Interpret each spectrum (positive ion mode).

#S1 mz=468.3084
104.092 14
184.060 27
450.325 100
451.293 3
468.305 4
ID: Best ion formula, uncertain: C22H47NO7P+. Much of the strong signal is not assigned to this ion. Eluted at 6.3 min.

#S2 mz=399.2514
199.056 15
299.127 100 C11H24O7P+
339.214 10
340.257 3
381.217 5
399.252 30 precursor
ID: [M+H]+ of C18H39O7P; best candidate, uncertain: Tri(butoxyethyl)phosphate, CCCCOCCOP(=O)(OCCOCCCC)OCCOCCCC. This scan alone may not settle the call. Eluted at 6.3 min.
Candidates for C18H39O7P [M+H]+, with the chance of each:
- Tri(butoxyethyl)phosphate, CCCCOCCOP(=O)(OCCOCCCC)OCCOCCCC, p=0.64
- tris[1-(2-methylpropoxy)ethyl] phosphate, CC(C)COC(C)OP(=O)(OC(C)OCC(C)C)OC(C)OCC(C)C, p=0.10
- none of these, p=0.26

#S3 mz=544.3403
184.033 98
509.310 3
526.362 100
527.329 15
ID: Best ion formula, uncertain: C28H51NO7P+. This scan alone may not settle the call. Much of the strong signal is not assigned to this ion. Eluted at 6.4 min.

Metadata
Organism or sample type: Homo sapiens
Mass spectrometer: LTQ Velos ETD
Sample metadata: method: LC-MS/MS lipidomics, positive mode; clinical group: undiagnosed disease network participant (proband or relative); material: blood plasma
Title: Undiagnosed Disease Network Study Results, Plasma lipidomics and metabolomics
